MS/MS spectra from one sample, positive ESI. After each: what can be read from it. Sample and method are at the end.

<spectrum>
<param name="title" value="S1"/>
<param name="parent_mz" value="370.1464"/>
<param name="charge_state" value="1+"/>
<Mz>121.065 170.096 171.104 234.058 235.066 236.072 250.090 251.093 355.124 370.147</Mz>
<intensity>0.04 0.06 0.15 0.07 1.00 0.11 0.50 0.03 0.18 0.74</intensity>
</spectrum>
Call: Ion formula probably C21H24NO3S+. Retention 24.0 min.

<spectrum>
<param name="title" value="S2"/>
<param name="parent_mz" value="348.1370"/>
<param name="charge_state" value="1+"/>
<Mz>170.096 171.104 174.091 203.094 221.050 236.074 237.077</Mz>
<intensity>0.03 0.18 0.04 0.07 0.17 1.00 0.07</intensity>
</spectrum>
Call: C17H22N3O3S+; most likely C17H21N3O3S as [M+H]+. No structure assigned. Retention 24.2 min.

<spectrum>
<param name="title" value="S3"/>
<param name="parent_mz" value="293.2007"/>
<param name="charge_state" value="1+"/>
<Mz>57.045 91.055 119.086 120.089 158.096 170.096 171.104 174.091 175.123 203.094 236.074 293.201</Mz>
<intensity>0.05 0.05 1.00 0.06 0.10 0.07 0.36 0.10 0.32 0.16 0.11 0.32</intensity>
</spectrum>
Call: C20H25N2+; most likely C20H24N2 as [M+H]+. No structure assigned. Retention 24.3 min.
Annotated peaks: 57.045 = C2H5N2+; 91.055 = C7H7+; 119.086 = C9H11+; 158.096 = C11H12N+; 175.123 = C11H15N2+; 293.201 = C20H25N2+ precursor

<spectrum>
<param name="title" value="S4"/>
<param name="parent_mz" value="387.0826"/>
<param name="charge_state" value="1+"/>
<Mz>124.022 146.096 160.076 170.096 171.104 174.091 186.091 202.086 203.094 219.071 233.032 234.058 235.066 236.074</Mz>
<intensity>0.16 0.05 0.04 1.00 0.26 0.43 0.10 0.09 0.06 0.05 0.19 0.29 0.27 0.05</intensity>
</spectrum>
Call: Candidate ion formulas, none certain: C19H19N2O3S2+ 0.24; C18H15N2O8+ 0.18. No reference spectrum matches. Retention 24.5 min.

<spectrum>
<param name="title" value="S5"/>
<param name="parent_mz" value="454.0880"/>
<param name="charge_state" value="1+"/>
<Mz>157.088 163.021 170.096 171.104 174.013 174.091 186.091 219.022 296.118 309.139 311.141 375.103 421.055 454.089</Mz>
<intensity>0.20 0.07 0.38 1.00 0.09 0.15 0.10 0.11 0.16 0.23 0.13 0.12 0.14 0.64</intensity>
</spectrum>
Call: C22H20N3O4S2+; most likely C22H19N3O4S2 as [M+H]+. No structure assigned. Retention 24.5 min.
Annotated peaks: 163.021 = C9H7OS+; 186.091 = C12H12NO+; 296.118 = C20H14N3+; 454.089 = C22H20N3O4S2+ precursor

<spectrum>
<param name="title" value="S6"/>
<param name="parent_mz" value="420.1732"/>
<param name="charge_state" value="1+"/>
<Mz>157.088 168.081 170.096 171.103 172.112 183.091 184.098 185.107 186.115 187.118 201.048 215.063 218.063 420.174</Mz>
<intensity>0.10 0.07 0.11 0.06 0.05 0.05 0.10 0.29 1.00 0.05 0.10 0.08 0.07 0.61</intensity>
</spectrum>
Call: Ion formula probably C24H26N3O2S+. Retention 24.6 min.
Annotated peaks: 172.112 = C12H14N+; 183.091 = C12H11N2+; 185.107 = C12H13N2+; 201.048 = C11H9N2S+; 420.174 = C24H26N3O2S+ precursor

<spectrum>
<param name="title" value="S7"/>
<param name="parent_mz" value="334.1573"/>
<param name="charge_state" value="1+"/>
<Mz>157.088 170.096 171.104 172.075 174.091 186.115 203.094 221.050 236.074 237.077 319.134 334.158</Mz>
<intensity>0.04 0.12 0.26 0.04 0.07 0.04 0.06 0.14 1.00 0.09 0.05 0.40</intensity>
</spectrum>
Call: C17H24N3O2S+; most likely C17H23N3O2S as [M+H]+. No structure assigned. Class: Naphthalenes. Retention 24.6 min.
Annotated peaks: 236.074 = C12H14NO2S+; 334.158 = C17H24N3O2S+ precursor

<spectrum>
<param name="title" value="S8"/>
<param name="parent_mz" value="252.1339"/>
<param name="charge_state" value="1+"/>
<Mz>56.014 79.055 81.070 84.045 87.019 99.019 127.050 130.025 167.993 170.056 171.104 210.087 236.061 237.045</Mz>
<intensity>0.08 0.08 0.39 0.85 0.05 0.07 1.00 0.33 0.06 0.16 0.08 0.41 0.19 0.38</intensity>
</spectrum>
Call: C12H18N3O3+; most likely C12H17N3O3 as [M+H]+. No structure assigned. Retention 24.6 min.
Annotated peaks: 56.014 = C2H2NO+; 79.055 = C6H7+; 81.070 = C6H9+; 84.045 = C4H6NO+; 87.019 = C2H3N2O2+; 99.019 = C3H3N2O2+; 127.050 = C5H7N2O2+; 130.025 = C3H4N3O3+; 170.056 = C6H8N3O3+; 210.087 = C9H12N3O3+
Ranked candidates for C12H17N3O3 [M+H]+: 1,3-bis(prop-2-enyl)-5-propyl-1,3,5-triazinane-2,4,6-trione, C=CCn1c(=O)n(CC=C)c(=O)n(CCC)c1=O: 0.13; C=CCn1c(=O)n(CC=C)c(=O)n(C(C)C)c1=O: 0.09; 2,4-bis(prop-2-enoxy)-6-propoxy-1,3,5-triazine, C=CCOc1nc(OCC=C)nc(OCCC)n1: 0.05; none of these: 0.73

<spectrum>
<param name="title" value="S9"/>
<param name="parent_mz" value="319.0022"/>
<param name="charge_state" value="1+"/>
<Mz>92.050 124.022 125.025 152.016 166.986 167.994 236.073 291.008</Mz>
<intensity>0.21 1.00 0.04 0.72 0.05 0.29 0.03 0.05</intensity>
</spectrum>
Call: Ion formula probably C14H11N2OS3+. Retention 24.7 min.
Annotated peaks: 92.050 = C6H6N+; 124.022 = C6H6NS+; 152.016 = C7H6NOS+; 167.994 = C7H6NS2+; 291.008 = C13H11N2S3+

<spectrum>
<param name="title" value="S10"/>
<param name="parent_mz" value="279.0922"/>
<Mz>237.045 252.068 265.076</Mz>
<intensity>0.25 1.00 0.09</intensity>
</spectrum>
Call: Neutral losses: C3H6 to 237.045. Candidate ion formulas, none certain: C19H16Cl+ 0.44. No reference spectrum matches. Retention 25.0 min.

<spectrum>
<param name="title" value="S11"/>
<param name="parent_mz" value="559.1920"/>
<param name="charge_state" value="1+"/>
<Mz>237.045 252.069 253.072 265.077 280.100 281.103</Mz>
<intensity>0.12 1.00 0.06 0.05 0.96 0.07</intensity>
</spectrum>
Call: Ion formula probably C28H35N2O6S2+. Class: Naphthalenes. Retention 25.0 min.

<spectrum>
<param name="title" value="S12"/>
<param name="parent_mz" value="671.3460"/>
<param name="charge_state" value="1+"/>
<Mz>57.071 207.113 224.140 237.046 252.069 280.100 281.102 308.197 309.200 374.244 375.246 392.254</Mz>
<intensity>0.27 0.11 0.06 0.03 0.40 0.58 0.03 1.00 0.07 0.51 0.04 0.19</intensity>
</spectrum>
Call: Small ions: 57.071 C4H9+. Candidate ion formulas, none certain: C41H48N2NaO5+ 0.25. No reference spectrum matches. Retention 25.3 min.

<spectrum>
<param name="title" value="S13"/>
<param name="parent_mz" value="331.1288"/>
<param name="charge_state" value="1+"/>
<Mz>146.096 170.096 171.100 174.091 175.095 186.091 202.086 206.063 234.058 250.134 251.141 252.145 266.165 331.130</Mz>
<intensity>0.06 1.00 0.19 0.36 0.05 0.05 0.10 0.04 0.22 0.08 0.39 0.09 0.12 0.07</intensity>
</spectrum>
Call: C17H20N3O2S+; most likely C17H19N3O2S as [M+H]+. No structure assigned. Class: Naphthalenes. The selected precursor is its M+1 isotope peak. Retention 26.0 min.

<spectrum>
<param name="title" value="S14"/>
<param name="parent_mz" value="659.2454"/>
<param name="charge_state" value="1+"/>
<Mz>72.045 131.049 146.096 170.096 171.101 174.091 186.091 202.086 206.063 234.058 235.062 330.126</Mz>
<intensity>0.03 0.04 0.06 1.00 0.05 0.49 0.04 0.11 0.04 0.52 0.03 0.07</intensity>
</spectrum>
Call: Ion formula probably C34H39N6O4S2+. Class: Naphthalenes. Retention 26.0 min.
Annotated peaks: 146.096 = C10H12N+; 202.086 = C12H12NO2+
Ranked candidates for C17H19N3O2S [2M+H]+: Cc1cc(C)n(S(=O)(=O)c2cccc3c(N(C)C)cccc23)n1 (in silico): 0.17; Cc1cc(C)n(S(=O)(=O)c2ccc3c(N(C)C)cccc3c2)n1: 0.04; none of these: 0.79

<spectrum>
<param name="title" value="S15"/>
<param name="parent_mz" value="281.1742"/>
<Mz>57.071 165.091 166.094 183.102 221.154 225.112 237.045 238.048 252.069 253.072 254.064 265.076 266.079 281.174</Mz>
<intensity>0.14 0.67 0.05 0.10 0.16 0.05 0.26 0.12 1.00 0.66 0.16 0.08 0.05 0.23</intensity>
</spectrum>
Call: Ion formula probably C16H25O4+. Much of the strong signal is not assigned to this ion. Retention 26.1 min.

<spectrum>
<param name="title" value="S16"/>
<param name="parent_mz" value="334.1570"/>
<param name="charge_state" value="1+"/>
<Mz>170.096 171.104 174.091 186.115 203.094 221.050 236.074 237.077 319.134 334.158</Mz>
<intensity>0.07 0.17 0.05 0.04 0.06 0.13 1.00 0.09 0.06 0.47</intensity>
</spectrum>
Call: C17H24N3O2S+; most likely C17H23N3O2S as [M+H]+. No structure assigned. Class: Naphthalenes. Retention 26.1 min.
Annotated peaks: 236.074 = C12H14NO2S+; 334.158 = C17H24N3O2S+ precursor

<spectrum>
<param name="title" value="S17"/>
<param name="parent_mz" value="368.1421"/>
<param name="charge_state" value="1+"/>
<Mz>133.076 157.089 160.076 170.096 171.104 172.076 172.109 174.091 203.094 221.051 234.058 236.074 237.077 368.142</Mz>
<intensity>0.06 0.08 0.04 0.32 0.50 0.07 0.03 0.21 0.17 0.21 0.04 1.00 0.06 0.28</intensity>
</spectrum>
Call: [M+H]+ of C20H21N3O2S; a weak lead is Cc1ccccc1C=NNS(=O)(=O)c1cccc2c(N(C)C)cccc12 or something close to it. Class: Naphthalenes. Retention 27.2 min.
Annotated peaks: 133.076 = C8H9N2+; 160.076 = C10H10NO+; 172.076 = C11H10NO+; 368.142 = C20H22N3O2S+ precursor

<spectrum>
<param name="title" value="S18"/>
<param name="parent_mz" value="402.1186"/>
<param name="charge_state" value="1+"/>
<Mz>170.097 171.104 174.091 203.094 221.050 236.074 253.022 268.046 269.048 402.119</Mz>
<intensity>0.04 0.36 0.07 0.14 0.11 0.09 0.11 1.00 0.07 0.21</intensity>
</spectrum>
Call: Candidate ion formulas, none certain: C20H20NO8+ 0.72. If C20H20NO8+: peaks explained: 268.046 C11H10NO7+, 236.074 C15H10NO2+. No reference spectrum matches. Retention 27.3 min.

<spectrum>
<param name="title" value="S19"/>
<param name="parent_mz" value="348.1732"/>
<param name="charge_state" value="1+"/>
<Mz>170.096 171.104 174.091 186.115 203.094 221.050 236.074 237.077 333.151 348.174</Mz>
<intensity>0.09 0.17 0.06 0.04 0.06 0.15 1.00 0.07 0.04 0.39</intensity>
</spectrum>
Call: C18H26N3O2S+; most likely C18H25N3O2S as [M+H]+. No structure assigned. Class: Naphthalenes. Retention 27.5 min.
Annotated peaks: 236.074 = C12H14NO2S+; 348.174 = C18H26N3O2S+ precursor

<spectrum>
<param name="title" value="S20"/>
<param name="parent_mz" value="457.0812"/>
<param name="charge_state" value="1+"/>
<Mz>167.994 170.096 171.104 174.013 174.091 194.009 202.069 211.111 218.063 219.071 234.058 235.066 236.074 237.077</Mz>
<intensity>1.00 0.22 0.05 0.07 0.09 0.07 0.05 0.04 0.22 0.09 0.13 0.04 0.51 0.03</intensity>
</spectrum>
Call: Ion formula probably C21H21N4O2S3+. Retention 27.7 min.
Annotated peaks: 167.994 = C7H6NS2+; 194.009 = C9H8NS2+; 202.069 = C12H12NS+; 218.063 = C12H12NOS+; 219.071 = C10H11N4S+

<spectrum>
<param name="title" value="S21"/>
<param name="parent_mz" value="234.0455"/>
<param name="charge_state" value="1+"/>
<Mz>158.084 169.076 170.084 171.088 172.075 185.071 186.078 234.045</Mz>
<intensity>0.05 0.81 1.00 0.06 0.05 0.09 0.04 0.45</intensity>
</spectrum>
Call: Candidate ion formulas, none certain: C7H13N3O2PS+ 0.29. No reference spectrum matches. Retention 28.2 min.

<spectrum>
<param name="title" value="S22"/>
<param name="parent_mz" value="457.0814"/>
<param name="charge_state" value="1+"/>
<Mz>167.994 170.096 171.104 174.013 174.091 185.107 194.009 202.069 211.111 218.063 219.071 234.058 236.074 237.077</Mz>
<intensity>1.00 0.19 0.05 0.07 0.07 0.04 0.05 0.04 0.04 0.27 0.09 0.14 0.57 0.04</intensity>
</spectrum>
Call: Ion formula probably C21H21N4O2S3+. Retention 28.3 min.
Annotated peaks: 167.994 = C7H6NS2+; 194.009 = C9H8NS2+; 211.111 = C15H15O+; 218.063 = C12H12NOS+; 219.071 = C10H11N4S+

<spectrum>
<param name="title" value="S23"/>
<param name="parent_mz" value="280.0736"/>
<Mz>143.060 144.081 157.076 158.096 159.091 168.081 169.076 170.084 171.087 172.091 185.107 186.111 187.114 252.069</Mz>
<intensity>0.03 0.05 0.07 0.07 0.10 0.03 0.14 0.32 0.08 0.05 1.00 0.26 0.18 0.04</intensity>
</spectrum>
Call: Candidate ion formulas, none certain: C12H14N3O3S+ 0.25. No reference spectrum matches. Retention 28.3 min.

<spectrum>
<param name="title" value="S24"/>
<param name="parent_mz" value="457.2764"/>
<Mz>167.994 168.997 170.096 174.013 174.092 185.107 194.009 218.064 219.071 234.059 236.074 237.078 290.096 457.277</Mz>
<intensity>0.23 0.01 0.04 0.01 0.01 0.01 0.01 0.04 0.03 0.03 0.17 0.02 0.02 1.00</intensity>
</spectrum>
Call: Composition C22H42NaO8+; not identified further. This ion alone may not settle the call. Retention 28.3 min.

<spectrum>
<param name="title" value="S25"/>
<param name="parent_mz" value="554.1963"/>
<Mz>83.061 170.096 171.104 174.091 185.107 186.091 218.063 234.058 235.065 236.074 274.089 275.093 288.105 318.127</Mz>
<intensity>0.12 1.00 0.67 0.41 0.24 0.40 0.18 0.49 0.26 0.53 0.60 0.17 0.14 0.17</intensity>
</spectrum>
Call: C28H33N4O4S2+; most likely C28H32N4O4S2 as [M+H]+. No structure assigned. The selected precursor is its M+1 isotope peak. Retention 28.6 min.

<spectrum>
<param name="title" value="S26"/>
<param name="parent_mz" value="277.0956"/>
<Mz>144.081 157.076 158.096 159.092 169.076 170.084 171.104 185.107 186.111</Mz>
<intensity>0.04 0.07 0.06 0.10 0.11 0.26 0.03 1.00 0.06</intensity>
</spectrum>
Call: Candidate ion formulas, none certain: C17H13N2O2+ 0.54. If right, neutral C17H12N2O2, [M+H]+. If C17H13N2O2+: peaks explained: 169.076 C11H9N2+, 157.076 C10H9N2+. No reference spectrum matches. Retention 28.6 min.

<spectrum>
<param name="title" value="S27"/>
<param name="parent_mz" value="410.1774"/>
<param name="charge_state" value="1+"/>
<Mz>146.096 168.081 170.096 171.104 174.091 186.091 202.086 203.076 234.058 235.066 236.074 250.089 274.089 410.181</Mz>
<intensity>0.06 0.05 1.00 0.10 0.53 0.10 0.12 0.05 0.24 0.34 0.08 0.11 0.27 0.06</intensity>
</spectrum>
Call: Candidate ion formulas, none certain: C24H28NO3S+ 0.47; C27H24NO3+ 0.32; C18H29NNaO8+ 0.14. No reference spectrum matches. Retention 29.1 min.

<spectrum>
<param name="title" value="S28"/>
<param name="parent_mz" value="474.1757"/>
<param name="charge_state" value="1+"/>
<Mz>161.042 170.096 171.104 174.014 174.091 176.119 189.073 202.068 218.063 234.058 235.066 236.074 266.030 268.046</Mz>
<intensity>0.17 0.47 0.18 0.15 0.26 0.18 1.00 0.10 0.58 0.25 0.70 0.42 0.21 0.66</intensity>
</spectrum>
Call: Ion formula probably C25H32NO4S2+. Retention 29.2 min.
Annotated peaks: 161.042 = C10H9S+; 189.073 = C12H13S+; 202.068 = C12H12NS+; 218.063 = C12H12NOS+

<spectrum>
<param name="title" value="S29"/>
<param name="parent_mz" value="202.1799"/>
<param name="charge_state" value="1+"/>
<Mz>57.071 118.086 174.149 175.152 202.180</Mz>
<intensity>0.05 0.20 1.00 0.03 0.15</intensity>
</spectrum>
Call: [M+H]+ of C11H23NO2; a weak lead is ethyl N,N-dibutylcarbamate, CCCCN(CCCC)C(=O)OCC or something close to it. Retention 29.4 min.
Annotated peaks: 57.071 = C4H9+; 118.086 = C5H12NO2+; 174.149 = C9H20NO2+; 202.180 = C11H24NO2+ precursor
Ranked candidates for C11H23NO2 [M+H]+: ethyl N,N-dibutylcarbamate, CCCCN(CCCC)C(=O)OCC: 0.45; none of these: 0.55

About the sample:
Source given for the study: environmental samples
Study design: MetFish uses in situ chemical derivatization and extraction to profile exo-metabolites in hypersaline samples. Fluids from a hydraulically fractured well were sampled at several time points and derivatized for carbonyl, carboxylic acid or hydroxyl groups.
Sample: method: carbonyl derivatization
Project: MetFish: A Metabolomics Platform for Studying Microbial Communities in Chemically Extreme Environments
